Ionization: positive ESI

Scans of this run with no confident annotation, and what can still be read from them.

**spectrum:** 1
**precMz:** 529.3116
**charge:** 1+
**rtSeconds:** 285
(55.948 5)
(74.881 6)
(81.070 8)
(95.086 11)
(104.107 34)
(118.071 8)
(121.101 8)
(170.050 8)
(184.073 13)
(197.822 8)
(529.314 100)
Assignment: By mass alone: 121.101 C9H13+, 104.107 C5H14NO+, 95.086 C7H11+, 81.070 C6H9+. Possible markers: 104.107 (choline).

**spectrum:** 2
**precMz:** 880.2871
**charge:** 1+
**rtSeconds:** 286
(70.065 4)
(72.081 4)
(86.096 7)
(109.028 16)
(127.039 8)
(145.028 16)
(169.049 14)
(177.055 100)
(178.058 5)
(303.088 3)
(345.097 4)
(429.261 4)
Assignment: [M+NH4]+ of C40H46O21; a weak lead is COc1cc(C=CC(=O)OCC2OC(COC(C)=O)(OC3OC(COC(C)=O)C(O)C(OC(C)=O)C3OC(C)=O)C(OC(=O)C=Cc3ccc(O)c(OC)c3)C2O)ccc1O or something close to it. Likely class: Carboxylic acids and derivatives. (p = 0.53).
Possible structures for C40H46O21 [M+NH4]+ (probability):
  COc1cc(C=CC(=O)OCC2OC(COC(C)=O)(OC3OC(COC(C)=O)C(OC(C)=O)C(O)C3OC(C)=O)C(OC(=O)C=Cc3ccc(O)c(OC)c3)C2O)ccc1O, p=0.30
  COc1cc(C=CC(=O)OCC2OC(COC(C)=O)(OC3OC(COC(C)=O)C(O)C(OC(C)=O)C3OC(C)=O)C(OC(=O)C=Cc3ccc(O)c(OC)c3)C2O)ccc1O, p=0.19
  COc1cc(C=CC(=O)OCC2OC(COC(C)=O)(OC3OC(COC(C)=O)C(OC(C)=O)C(OC(C)=O)C3O)C(OC(=O)C=Cc3ccc(O)c(OC)c3)C2O)ccc1O, p=0.09
  other, p=0.42

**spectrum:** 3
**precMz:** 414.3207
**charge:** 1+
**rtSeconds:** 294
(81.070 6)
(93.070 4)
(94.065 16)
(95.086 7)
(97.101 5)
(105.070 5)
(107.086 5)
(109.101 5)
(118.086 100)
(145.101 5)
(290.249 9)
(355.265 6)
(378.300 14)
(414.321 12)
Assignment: Losses from the precursor: 2 H2O to 378.300. Ion C23H44NO5+, likely [M+H]+ of C23H43NO5; structure open. (p = 0.88)

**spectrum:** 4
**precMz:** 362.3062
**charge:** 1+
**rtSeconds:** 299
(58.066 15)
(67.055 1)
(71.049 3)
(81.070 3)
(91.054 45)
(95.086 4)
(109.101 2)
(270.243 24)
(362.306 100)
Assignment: [M]+ of C23H40NO2; probably C[N+](C)(CCCCCCCCCCCCCC(=O)O)Cc1ccccc1 or a near isomer. Likely class: Benzene and substituted derivatives. (p = 0.75).
Possible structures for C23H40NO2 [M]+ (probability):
  C[N+](C)(CCCCCCCCCCCCCC(=O)O)Cc1ccccc1, p=0.75
  other, p=0.25

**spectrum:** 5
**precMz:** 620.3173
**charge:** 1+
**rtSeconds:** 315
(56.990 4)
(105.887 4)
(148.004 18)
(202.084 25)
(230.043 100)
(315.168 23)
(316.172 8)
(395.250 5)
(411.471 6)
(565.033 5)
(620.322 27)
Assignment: Tentative composition C27H52NNaO11P+. Another ion of the same compound would help confirm this. (p = 0.55)

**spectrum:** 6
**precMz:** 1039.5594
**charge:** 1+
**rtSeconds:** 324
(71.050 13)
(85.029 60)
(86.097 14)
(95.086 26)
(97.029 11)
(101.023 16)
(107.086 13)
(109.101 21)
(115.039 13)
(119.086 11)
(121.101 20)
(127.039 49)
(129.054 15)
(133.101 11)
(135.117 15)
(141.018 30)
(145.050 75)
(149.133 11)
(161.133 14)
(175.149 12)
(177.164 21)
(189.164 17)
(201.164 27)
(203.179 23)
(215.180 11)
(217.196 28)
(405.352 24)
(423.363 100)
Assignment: By mass alone: 127.039 C6H7O3+, 121.101 C9H13+, 109.101 C8H13+, 95.086 C7H11+, 85.029 C4H5O2+.

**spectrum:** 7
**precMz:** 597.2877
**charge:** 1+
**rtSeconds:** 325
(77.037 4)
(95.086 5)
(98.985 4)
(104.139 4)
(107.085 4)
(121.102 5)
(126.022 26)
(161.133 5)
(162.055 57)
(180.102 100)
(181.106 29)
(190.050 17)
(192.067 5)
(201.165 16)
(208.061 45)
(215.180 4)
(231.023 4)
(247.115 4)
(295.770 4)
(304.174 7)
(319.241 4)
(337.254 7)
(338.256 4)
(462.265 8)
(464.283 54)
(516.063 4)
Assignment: [M+NH4]+ of C26H45NO9S2; probably Taurochenodeoxycholic acid 3-sulfate, CC(CCC(=O)NCCS(=O)(=O)O)C1CCC2C3C(O)CC4CC(OS(=O)(=O)O)CCC4(C)C3CCC12C or a near isomer. (p = 0.72).
Possible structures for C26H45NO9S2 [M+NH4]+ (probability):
  Taurochenodeoxycholic acid 3-sulfate, CC(CCC(=O)NCCS(=O)(=O)O)C1CCC2C3C(O)CC4CC(OS(=O)(=O)O)CCC4(C)C3CCC12C, p=0.27
  Taurochenodeoxycholic acid 7-sulfate, CC(CCC(=O)NCCS(=O)(=O)O)C1CCC2C3C(OS(=O)(=O)O)CC4CC(O)CCC4(C)C3CCC12C, p=0.08
  taurodeoxycholic acid 3-sulfate, CC(CCC(=O)NCCS(=O)(=O)O)C1CCC2C3CCC4CC(OS(=O)(=O)O)CCC4(C)C3CC(O)C12C, p=0.07
  other, p=0.58

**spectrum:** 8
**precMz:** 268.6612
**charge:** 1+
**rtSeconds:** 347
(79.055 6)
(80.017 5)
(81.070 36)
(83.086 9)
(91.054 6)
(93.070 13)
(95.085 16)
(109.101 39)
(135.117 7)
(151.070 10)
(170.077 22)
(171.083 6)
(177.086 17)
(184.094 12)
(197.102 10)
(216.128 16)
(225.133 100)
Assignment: Unassigned.

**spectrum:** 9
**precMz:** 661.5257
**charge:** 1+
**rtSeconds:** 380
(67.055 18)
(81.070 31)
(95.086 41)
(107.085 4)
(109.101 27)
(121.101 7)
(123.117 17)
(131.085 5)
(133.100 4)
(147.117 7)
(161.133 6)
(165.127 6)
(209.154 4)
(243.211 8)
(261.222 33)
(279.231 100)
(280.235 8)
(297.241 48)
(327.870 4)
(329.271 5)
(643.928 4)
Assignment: By mass alone: 123.117 C9H15+, 109.101 C8H13+, 95.086 C7H11+, 81.070 C6H9+, 67.055 C5H7+.

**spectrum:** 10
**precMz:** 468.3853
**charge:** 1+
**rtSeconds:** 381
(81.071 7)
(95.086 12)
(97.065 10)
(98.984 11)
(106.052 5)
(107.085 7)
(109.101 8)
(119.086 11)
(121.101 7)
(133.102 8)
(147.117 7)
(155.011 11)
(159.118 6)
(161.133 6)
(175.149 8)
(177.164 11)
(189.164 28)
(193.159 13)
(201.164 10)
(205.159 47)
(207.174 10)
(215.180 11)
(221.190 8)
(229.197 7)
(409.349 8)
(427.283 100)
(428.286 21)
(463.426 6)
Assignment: By mass alone: 133.102 C10H13+, 119.086 C9H11+, 109.101 C8H13+, 97.065 C6H9O+, 95.086 C7H11+.

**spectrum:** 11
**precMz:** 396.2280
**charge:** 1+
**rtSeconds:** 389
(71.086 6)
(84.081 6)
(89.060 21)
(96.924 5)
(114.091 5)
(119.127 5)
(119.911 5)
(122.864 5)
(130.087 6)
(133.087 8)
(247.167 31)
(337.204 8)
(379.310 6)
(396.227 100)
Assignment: By mass alone: 133.087 C6H13O3+, 130.087 C6H12NO2+, 89.060 C4H9O2+, 84.081 C5H10N+, 71.086 C5H11+. Possible markers: 133.087 (polyethylene glycol unit), 89.060 (polyethylene glycol unit), 84.081 (lysine or pipecolate immonium).

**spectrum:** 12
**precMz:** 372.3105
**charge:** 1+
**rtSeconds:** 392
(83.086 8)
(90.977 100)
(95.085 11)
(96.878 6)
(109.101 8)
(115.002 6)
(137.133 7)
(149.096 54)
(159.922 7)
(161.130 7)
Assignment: Tentative composition C21H42NO4+. Some main peaks are unassigned, so the spectrum may be mixed.

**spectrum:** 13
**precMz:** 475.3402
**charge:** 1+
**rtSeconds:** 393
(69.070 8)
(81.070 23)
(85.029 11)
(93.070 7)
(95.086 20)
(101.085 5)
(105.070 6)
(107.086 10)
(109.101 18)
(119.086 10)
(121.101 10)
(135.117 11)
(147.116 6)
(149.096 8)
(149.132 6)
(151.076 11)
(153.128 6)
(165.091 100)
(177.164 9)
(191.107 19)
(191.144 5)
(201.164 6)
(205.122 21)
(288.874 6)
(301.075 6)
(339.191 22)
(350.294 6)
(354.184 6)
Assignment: The ion is C29H47O5+. Likely class: Prenol lipids. This scan alone may not settle the call. (p = 0.91)

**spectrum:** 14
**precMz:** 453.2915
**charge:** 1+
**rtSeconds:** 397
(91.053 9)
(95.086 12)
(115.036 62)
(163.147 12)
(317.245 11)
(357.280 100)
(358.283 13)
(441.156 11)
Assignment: By mass alone: 163.147 C12H19+, 95.086 C7H11+.

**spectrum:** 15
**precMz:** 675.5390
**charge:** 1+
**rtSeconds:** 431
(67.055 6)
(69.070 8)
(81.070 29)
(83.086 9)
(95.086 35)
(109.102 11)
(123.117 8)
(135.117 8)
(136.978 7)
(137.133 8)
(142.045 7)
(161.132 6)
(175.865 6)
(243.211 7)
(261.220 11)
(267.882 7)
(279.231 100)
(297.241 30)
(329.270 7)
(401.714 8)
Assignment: By mass alone: 135.117 C10H15+, 109.102 C8H13+, 95.086 C7H11+, 83.086 C6H11+, 81.070 C6H9+.

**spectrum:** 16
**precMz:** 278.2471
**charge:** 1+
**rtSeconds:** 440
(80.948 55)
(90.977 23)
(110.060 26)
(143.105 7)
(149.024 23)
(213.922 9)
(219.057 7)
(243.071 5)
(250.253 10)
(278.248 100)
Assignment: Losses from the precursor: CO to 250.253. By mass alone: 110.060 C6H8NO+.

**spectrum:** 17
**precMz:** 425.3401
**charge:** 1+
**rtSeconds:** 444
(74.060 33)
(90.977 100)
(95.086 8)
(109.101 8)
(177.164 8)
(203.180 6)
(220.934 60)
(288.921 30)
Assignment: Tentative composition C29H45O2+. This scan alone may not settle the call. Some main peaks are unassigned, so the spectrum may be mixed.

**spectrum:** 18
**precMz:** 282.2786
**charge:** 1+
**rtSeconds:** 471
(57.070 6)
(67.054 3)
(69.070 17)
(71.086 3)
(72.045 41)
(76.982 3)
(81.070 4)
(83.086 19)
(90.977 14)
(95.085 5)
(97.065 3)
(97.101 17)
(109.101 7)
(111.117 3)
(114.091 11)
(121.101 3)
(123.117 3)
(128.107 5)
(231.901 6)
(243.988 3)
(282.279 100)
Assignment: Tentatively the lipid FA 16:1 amide of dimethylamine (C18H35NO, [M+H]+). (p = 0.58)
